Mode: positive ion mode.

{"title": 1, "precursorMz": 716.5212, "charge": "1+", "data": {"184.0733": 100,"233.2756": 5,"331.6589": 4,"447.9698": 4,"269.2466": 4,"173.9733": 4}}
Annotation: Best ion formula, uncertain: C39H75NO8P+. Estimated probability 0.55. Observed at 509 s. Collision energy 30.
Peak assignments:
269.2466 C17H33O2+
184.0733 C5H15NO4P+

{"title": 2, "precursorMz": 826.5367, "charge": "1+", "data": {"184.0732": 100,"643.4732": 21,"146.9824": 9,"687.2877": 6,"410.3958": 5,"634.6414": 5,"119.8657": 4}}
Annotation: The ion is C46H78NNaO8P+. This scan alone may not settle the call. Estimated probability 0.96. Observed at 508 s. Collision energy 30.
Peak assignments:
146.9824 C2H5NaO4P+

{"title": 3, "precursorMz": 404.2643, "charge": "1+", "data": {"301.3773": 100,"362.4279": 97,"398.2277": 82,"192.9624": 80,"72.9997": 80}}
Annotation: Best ion formula, uncertain: C20H38NO7+. This scan alone may not settle the call. Some main peaks are unassigned, so the spectrum may be mixed. The spectrum may be mixed. Observed at 510 s. Collision energy 30.

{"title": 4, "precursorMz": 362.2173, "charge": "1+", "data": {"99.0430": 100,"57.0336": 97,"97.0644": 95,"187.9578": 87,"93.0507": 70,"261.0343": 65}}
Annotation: The ion is C17H32NO7+. This scan alone may not settle the call. Estimated probability 0.92. Observed at 506 s. Collision energy 30.
Peak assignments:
99.0430 C5H7O2+
97.0644 C6H9O+
57.0336 C3H5O+
Ranked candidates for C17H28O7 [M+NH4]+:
[6-oxo-6-(2-prop-2-enoyloxyethoxy)hexyl] 6-hydroxyhexanoate, C=CC(=O)OCCOC(=O)CCCCCOC(=O)CCCCCO 23%
not listed 77%

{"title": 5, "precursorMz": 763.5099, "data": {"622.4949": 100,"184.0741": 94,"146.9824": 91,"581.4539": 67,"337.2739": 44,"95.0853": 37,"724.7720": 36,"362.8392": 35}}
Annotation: The ion is C43H73NO8P+. The selected precursor is its M+1 isotope peak. Observed at 504 s. Collision energy 30.

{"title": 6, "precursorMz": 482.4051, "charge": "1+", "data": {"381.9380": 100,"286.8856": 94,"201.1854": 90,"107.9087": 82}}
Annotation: The ion is C25H56NO7+. This scan alone may not settle the call. Some main peaks are unassigned, so the spectrum may be mixed. Observed at 510 s. Collision energy 30.

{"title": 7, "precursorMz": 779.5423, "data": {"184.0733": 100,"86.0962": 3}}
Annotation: Likely the lipid PC 36:6 (C44H76NO8P, [M+H]+). The selected precursor is its M+1 isotope peak. Estimated probability 0.80. Observed at 508 s. Collision energy 30.

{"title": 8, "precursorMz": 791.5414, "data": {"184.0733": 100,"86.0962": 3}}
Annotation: [M+H]+ of C45H76NO8P; a weak lead is CCC=CCC=CCC=CCCCCCCCC(=O)OCC(COP(=O)(O)OCCN(C)C)OC(=O)CCCC=CCC=CCC=CCC=CCCCCC or something close to it. Likely class: Glycerophospholipids. The selected precursor is its M+1 isotope peak. Estimated probability 0.52. Observed at 509 s. Collision energy 30.

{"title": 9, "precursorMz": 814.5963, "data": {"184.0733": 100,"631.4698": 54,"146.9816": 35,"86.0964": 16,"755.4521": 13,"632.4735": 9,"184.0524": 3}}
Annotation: Best ion formula, uncertain: C45H85NO9P+. Estimated probability 0.64. The spectrum may be mixed. Observed at 505 s. Collision energy 30.
Peak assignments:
631.4698 C35H68O7P+
184.0733 C5H15NO4P+
86.0964 C5H12N+

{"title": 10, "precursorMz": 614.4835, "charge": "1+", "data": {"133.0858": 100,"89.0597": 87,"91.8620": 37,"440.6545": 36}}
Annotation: Likely formula C31H64O10 ([M+NH4]+, ion C31H68NO10+). Estimated probability 0.72. Observed at 505 s. Collision energy 30.
Peak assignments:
133.0858 C6H13O3+
89.0597 C4H9O2+
Ranked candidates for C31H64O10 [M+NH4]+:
CCCCCCCCCCCCCOCCOCCOCCOCCOCCOCCOCCOCCOCCO 26%
not listed 74%

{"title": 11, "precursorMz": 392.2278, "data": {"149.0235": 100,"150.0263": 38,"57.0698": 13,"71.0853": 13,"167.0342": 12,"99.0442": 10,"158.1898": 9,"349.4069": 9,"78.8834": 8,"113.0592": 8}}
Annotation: Best ion formula, uncertain: C18H34NO8+. Another ion of the same compound would help confirm this. Estimated probability 0.71. The spectrum may be mixed. Observed at 505 s. Collision energy 30.
Peak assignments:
167.0342 C8H7O4+
158.1898 C10H24N+
149.0235 C8H5O3+
113.0592 C6H9O2+
99.0442 C5H7O2+
71.0853 C5H11+
57.0698 C4H9+

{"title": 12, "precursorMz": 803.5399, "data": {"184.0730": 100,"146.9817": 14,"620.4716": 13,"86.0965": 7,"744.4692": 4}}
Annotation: The ion is C44H78NNaO8P+. The selected precursor is its M+1 isotope peak. Estimated probability 0.97. Observed at 509 s. Collision energy 30.

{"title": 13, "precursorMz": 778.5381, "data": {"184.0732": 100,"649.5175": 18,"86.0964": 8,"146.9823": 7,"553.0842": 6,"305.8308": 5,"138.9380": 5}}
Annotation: Likely formula C44H76NO8P ([M+H]+, ion C44H77NO8P+). Estimated probability 0.88. Observed at 505 s. Collision energy 30.
Peak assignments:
184.0732 C5H15NO4P+
86.0964 C5H12N+

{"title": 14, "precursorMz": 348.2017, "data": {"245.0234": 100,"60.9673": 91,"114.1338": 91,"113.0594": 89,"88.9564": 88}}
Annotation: Best ion formula, uncertain: C16H30NO7+. Another ion of the same compound would help confirm this. Some main peaks are unassigned, so the spectrum may be mixed. Observed at 510 s. Collision energy 30.

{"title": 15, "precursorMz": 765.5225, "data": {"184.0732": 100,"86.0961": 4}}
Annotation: The ion is C41H76NNaO8P+. Likely class: Glycerophospholipids. The selected precursor is its M+1 isotope peak. Estimated probability 0.94. Observed at 507 s. Collision energy 30.

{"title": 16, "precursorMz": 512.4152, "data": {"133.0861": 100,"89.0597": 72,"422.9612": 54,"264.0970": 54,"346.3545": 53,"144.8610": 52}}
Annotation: Best ion formula, uncertain: C26H58NO8+. Observed at 507 s. Collision energy 30.

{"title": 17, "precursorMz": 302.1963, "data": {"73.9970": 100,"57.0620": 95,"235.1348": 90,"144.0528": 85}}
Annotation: Best ion formula, uncertain: C15H28NO5+. This scan alone may not settle the call. Some main peaks are unassigned, so the spectrum may be mixed. Observed at 510 s. Collision energy 30.

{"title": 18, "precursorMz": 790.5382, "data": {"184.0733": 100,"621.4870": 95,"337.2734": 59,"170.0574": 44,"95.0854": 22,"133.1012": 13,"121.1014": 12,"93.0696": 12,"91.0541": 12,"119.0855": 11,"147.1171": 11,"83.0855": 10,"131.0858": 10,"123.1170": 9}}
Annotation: Likely formula C45H76NO8P ([M+H]+, ion C45H77NO8P+). Likely class: Glycerophospholipids. Estimated probability 0.99. Observed at 506 s. Collision energy 30.
Peak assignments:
621.4870 C41H65O4+
337.2734 C21H37O3+
184.0733 C5H15NO4P+
170.0574 C4H13NO4P+
147.1171 C11H15+
133.1012 C10H13+
131.0858 C10H11+
123.1170 C9H15+
121.1014 C9H13+
119.0855 C9H11+
95.0854 C7H11+
93.0696 C7H9+
91.0541 C7H7+
83.0855 C6H11+
Ranked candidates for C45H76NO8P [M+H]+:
CCC=CCC=CCC=CCC=CCC=CCCCC(=O)OC(COC(=O)CCCCCCCC=CCC=CCCCCC)COP(=O)(O)OCCN(C)C 22%
CCC=CCC=CCC=CCC=CCC=CCCCC(=O)OCC(COP(=O)(O)OCCN(C)C)OC(=O)CCCCCCCC=CCC=CCCCCC 17%
not listed 61%

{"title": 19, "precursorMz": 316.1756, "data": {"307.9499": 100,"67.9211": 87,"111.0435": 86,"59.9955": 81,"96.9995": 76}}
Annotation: Best ion formula, uncertain: C15H26NO6+. This scan alone may not settle the call. Some main peaks are unassigned, so the spectrum may be mixed. Observed at 508 s. Collision energy 30.

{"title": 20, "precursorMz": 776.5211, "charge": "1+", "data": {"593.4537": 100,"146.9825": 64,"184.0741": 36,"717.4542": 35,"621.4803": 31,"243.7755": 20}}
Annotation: The ion is C44H75NO8P+. This scan alone may not settle the call. Observed at 505 s. Collision energy 30.

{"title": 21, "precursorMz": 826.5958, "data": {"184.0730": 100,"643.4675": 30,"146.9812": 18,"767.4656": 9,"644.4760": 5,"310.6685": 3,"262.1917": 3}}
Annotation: Likely the lipid PC 38:4;O (C46H84NO9P, [M+H]+). Estimated probability 0.76. The spectrum may be mixed. Observed at 505 s. Collision energy 30.
Peak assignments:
643.4675 C36H68O7P+
184.0730 C5H15NO4P+

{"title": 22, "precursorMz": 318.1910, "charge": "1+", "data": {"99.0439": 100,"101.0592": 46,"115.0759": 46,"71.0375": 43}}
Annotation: Best ion formula, uncertain: C15H28NO6+. Estimated probability 0.64. Observed at 508 s. Collision energy 30.
Peak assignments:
115.0759 C6H11O2+
101.0592 C5H9O2+
99.0439 C5H7O2+

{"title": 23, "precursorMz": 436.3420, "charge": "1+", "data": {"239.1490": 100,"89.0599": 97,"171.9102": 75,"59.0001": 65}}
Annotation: The ion is C26H46NO4+. This scan alone may not settle the call. Some main peaks are unassigned, so the spectrum may be mixed. The spectrum may be mixed. Observed at 505 s. Collision energy 30.

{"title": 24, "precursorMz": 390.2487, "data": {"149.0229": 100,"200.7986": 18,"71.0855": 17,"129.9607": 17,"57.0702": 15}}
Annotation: Small ions: 71.0855 C5H11+, 57.0702 C4H9+. No confident formula. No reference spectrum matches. Observed at 503 s. Collision energy 30.

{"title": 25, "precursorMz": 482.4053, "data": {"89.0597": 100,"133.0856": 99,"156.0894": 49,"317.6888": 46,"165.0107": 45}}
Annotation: Likely formula C25H52O7 ([M+NH4]+, ion C25H56NO7+). Likely class: Organooxygen compounds. This scan alone may not settle the call. Estimated probability 0.92. Observed at 504 s. Collision energy 30.
Ranked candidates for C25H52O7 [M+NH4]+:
CCCCCCCCCCCCCOCCOCCOCCOCCOCCOCCO 30%
CCCCCCCCCCCC(C)OCCOCCOCCOCCOCCOCCO (in silico) 4%
CC(C)CCCCCCCCCCOCCOCCOCCOCCOCCOCCO 3%
not listed 63%

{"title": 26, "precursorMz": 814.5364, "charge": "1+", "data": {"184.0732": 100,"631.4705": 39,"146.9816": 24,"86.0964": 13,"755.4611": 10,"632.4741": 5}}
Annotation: Best ion formula, uncertain: C45H78NNaO8P+. Likely class: Glycerophospholipids. Estimated probability 0.67. Observed at 508 s. Collision energy 30.
Peak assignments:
755.4611 C42H69NaO8P+
146.9816 C2H5NaO4P+
86.0964 C5H12N+

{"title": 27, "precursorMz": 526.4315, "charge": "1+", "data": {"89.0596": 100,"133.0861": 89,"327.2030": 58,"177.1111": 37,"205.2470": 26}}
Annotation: Likely formula C27H56O8 ([M+NH4]+, ion C27H60NO8+). Estimated probability 0.72. Observed at 505 s. Collision energy 30.
Ranked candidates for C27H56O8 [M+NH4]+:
CCCCCCCCCCCCCOCCOCCOCCOCCOCCOCCOCCO 18%
not listed 82%

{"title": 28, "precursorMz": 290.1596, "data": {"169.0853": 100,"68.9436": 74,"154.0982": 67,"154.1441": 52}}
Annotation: The ion is C13H24NO6+. This scan alone may not settle the call. Estimated probability 0.97. Observed at 511 s. Collision energy 30.
Peak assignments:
169.0853 C9H13O3+

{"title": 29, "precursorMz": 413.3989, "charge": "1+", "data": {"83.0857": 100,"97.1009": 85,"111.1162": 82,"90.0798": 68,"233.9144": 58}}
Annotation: Likely formula C26H52O3 ([M+H]+, ion C26H53O3+). Estimated probability 0.74. Observed at 506 s. Collision energy 30.
Peak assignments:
111.1162 C8H15+
97.1009 C7H13+
83.0857 C6H11+
Ranked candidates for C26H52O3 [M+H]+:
hydroxyhexacosanoate, CCCCCCCCCCCCCCCCCCCCCCCCC(O)C(=O)O 28%
12-hydroxyhexacosanoic acid, CCCCCCCCCCCCCCC(O)CCCCCCCCCCC(=O)O 9%
delta-hydroxy hexacosanoic acid, CCCCCCCCCCCCCCCCCCCCCC(O)CCCC(=O)O 6%
ethyl 2-hydroxytetracosanoate, CCCCCCCCCCCCCCCCCCCCCCC(O)C(=O)OCC 6%
not listed 51%

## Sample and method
Organism: Caenorhabditis elegans
Acquired on: Thermo Orbitrap ID-X Tribrid
Medium: NGM plates with OP50, 51 mM NaCl
Material: whole worms (day 1 adults)
Method: positive mode lipidomics, C18
Genotype: wild type
Time: day 1 adult
Run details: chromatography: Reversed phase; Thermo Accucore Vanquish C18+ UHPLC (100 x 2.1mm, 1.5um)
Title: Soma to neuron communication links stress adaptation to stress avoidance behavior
